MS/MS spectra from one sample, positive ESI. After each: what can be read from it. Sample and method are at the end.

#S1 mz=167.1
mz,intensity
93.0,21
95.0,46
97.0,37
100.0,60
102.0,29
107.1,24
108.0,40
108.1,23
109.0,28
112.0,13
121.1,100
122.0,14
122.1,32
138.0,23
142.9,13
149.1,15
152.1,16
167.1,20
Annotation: Tentative composition C8H11N2O2+. Eluted at 115 s.

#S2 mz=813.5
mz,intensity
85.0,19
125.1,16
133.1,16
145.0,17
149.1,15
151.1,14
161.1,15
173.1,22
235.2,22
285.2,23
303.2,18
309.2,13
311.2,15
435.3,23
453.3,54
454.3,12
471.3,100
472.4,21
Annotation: Tentative composition C42H69O15+. Eluted at 170 s.

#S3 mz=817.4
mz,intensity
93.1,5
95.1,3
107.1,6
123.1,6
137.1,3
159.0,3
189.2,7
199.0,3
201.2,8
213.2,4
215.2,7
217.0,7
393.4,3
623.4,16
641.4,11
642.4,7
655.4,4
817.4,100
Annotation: Tentatively Wedelin, CC1(C)CCC2(C(=O)OC3OC(CO)C(O)C(O)C3O)CCC3(C)C(=CCC4C5(C)CCC(OC6OC(C(=O)O)C(O)C(O)C6O)C(C)(C)C5CCC43C)C2C1 or a related isomer (C42H66O14, [M+Na]+). Eluted at 184 s.
Chance of each structure for C42H66O14 [M+Na]+: 53% Wedelin, CC1(C)CCC2(C(=O)OC3OC(CO)C(O)C(O)C3O)CCC3(C)C(=CCC4C5(C)CCC(OC6OC(C(=O)O)C(O)C(O)C6O)C(C)(C)C5CCC43C)C2C1; 17% CC1CCC2(C(=O)OC3OC(CO)C(O)C(O)C3O)CCC3(C)C(=CCC4C5(C)CCC(OC6OC(C(=O)O)C(O)C(O)C6O)C(C)(C)C5CCC43C)C2C1C; 8% CC1(C(=O)OC2OC(CO)C(O)C(O)C2O)CCC2(C)CCC3(C)C(=CCC4C5(C)CCC(OC6OC(C(=O)O)C(O)C(O)C6O)C(C)(C)C5CCC43C)C2C1; 5% C=C(C)C1CCC2(C(=O)OC3OC(CO)C(O)C(O)C3O)CCC3(C)C(CCC4C5(C)CCC(OC6OC(C(=O)O)C(O)C(O)C6O)C(C)(C)C5CCC43C)C12; 17% other

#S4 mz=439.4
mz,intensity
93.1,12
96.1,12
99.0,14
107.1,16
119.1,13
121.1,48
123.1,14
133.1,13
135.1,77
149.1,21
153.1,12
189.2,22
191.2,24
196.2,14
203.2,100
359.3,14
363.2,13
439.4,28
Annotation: Tentative composition C30H47O2+. Eluted at 184 s.

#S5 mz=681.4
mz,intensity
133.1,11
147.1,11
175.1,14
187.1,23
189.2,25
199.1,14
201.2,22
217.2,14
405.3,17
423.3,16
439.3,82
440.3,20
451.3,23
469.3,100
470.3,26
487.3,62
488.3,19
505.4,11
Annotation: Tentative composition C36H57O12+. Eluted at 187 s.
Chance of each structure for C36H56O12 [M+H]+: 7% CC1(C)CCC2(C(=O)O)C(O)CC3(C)C(=CCC4C5(C)CCC(OC6OC(C(=O)O)C(O)C(O)C6O)C(C)(CO)C5C(O)CC43C)C2C1; 4% CC1(C)CCC2(C(=O)O)CCC3(C)C(=CCC4C5(C)C(O)C(O)C(OC6OC(C(=O)O)C(O)C(O)C6O)C(C)(CO)C5CCC43C)C2C1; 89% other

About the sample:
MS platform: Maxis II HD Bruker q-TOF
Study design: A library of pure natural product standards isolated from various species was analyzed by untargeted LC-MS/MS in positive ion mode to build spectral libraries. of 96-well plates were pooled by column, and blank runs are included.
Sample: run type: standard
Project: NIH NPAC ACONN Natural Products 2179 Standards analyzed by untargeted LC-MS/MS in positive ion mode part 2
